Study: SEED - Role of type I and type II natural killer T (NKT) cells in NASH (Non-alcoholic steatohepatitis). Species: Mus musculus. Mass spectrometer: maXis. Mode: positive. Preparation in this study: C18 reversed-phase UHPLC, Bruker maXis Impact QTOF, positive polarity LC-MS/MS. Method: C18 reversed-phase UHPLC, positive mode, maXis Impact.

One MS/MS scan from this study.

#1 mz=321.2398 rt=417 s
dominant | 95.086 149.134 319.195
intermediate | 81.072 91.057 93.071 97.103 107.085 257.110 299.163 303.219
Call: The ion is C18H34NaO3+. Another ion of the same compound would help confirm this. Much of the strong signal is not assigned to this ion.
